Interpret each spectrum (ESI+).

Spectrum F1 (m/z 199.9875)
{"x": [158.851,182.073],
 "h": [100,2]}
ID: Likely inorganic or metal-containing ion. A better scan would help confirm this. Retention time: 10.5 min. Collision energy 35.

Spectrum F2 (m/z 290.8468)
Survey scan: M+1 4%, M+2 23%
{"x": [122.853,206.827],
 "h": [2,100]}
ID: Likely inorganic or metal-containing ion. A better scan would help confirm this. Retention time: 10.7 min. Collision energy 35.

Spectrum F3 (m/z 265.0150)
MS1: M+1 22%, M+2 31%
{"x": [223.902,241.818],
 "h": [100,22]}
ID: Likely inorganic or metal-containing ion. A better scan would help confirm this. Retention time: 10.1 min. Collision energy 35.

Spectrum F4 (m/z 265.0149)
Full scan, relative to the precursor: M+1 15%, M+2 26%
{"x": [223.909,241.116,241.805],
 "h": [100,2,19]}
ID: Likely inorganic or metal-containing ion. A better scan would help confirm this. Retention time: 10.2 min. Collision energy 35.

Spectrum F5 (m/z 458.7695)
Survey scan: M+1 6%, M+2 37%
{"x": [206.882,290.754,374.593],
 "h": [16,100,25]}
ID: Likely inorganic or metal-containing ion. A better scan would help confirm this. Retention time: 10.8 min. Collision energy 35.

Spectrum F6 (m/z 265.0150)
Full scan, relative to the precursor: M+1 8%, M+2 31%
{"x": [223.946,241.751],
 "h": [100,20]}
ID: Likely inorganic or metal-containing ion. A better scan would help confirm this. Retention time: 10.2 min. Collision energy 35.

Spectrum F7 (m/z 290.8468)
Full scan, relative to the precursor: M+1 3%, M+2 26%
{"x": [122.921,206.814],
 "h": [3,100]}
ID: Likely inorganic or metal-containing ion. A better scan would help confirm this. Retention time: 10.8 min. Collision energy 35.

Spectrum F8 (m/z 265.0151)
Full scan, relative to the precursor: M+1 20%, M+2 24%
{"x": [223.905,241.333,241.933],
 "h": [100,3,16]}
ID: Likely inorganic or metal-containing ion. A better scan would help confirm this. Retention time: 10.3 min. Collision energy 35.

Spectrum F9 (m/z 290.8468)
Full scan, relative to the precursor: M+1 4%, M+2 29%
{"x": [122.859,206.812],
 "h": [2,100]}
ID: Likely inorganic or metal-containing ion. A better scan would help confirm this. Retention time: 10.8 min. Collision energy 35.

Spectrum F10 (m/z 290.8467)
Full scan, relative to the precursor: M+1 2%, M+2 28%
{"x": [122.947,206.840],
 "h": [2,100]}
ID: Likely inorganic or metal-containing ion. A better scan would help confirm this. Retention time: 10.6 min. Collision energy 35.

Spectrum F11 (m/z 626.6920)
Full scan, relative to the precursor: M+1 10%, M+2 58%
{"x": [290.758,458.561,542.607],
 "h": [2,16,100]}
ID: Likely inorganic or metal-containing ion. A better scan would help confirm this. Retention time: 10.8 min. Collision energy 35.

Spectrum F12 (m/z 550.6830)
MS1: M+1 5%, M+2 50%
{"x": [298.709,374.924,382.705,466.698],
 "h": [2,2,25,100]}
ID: Likely inorganic or metal-containing ion. Retention time: 11.0 min. Collision energy 35.

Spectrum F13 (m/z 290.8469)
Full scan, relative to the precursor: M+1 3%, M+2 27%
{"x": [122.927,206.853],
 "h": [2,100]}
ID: Likely inorganic or metal-containing ion. A better scan would help confirm this. Retention time: 10.7 min. Collision energy 35.

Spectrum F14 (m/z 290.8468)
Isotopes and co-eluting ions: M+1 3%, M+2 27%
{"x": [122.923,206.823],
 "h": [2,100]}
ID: Likely inorganic or metal-containing ion. A better scan would help confirm this. Retention time: 10.7 min. Collision energy 35.

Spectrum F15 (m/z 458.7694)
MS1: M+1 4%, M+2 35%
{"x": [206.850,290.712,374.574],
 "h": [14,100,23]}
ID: Likely inorganic or metal-containing ion. A better scan would help confirm this. Retention time: 10.8 min. Collision energy 35.

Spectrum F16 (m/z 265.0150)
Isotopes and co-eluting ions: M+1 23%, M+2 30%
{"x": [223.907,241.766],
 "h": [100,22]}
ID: Likely inorganic or metal-containing ion. A better scan would help confirm this. Retention time: 10.2 min. Collision energy 35.

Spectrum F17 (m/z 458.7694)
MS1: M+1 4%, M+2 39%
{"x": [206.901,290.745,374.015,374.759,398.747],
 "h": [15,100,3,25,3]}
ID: Likely inorganic or metal-containing ion. Retention time: 11.2 min. Collision energy 35.

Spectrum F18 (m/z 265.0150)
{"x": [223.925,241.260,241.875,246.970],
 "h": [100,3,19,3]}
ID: Likely inorganic or metal-containing ion. A better scan would help confirm this. The spectrum may be mixed. Retention time: 10.3 min. Collision energy 35.

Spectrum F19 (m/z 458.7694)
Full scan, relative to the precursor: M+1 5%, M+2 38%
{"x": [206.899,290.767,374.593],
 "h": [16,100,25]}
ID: Likely inorganic or metal-containing ion. A better scan would help confirm this. Retention time: 11.0 min. Collision energy 35.

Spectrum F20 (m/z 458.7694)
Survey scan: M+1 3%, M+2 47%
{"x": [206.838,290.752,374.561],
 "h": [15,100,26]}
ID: Likely inorganic or metal-containing ion. A better scan would help confirm this. Retention time: 11.0 min. Collision energy 35.

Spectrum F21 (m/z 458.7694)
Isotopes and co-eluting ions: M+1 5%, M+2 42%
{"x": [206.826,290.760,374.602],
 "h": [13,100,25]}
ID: Likely inorganic or metal-containing ion. Retention time: 10.7 min. Collision energy 35.

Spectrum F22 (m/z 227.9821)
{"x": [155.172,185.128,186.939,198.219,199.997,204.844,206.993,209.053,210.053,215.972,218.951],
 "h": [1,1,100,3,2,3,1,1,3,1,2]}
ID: Likely inorganic or metal-containing ion. A better scan would help confirm this. The spectrum may be mixed. Retention time: 10.5 min. Collision energy 35.

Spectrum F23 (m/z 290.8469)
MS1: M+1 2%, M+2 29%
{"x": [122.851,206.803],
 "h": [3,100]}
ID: Likely inorganic or metal-containing ion. A better scan would help confirm this. Retention time: 10.7 min. Collision energy 35.

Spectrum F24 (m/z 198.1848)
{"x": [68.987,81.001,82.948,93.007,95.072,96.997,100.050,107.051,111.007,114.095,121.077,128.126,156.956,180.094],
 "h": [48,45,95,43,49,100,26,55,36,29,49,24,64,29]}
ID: Ion formula probably C12H24NO+. A better scan would help confirm this. Some main peaks are unassigned, so the spectrum may be mixed. The spectrum may be mixed. Retention time: 10.4 min. Collision energy 35.

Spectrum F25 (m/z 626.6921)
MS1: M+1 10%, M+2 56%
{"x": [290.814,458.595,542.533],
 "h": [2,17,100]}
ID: Likely inorganic or metal-containing ion. A better scan would help confirm this. Retention time: 10.8 min. Collision energy 35.

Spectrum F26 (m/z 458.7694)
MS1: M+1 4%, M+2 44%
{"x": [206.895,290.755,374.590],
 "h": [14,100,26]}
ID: Likely inorganic or metal-containing ion. Retention time: 10.8 min. Collision energy 35.

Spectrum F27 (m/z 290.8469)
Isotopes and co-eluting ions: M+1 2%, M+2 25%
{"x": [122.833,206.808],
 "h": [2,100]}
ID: Likely inorganic or metal-containing ion. A better scan would help confirm this. Retention time: 10.8 min. Collision energy 35.

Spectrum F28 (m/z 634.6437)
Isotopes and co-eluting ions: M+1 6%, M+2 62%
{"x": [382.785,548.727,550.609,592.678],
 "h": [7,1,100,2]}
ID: Likely inorganic or metal-containing ion. Retention time: 10.9 min. Collision energy 35.

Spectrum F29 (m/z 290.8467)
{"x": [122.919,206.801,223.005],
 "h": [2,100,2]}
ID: Likely inorganic or metal-containing ion. A better scan would help confirm this. Retention time: 10.6 min. Collision energy 35.

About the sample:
Listed for the study as a whole: Petroselinum crispum, blank sample
MS platform: LTQ-FT (Thermo Fisher Scientific)
Sample: cultivar: Paramount; organism: Petroselinum crispum; tissue: shoot
Study: LC-MS analysis of parsley
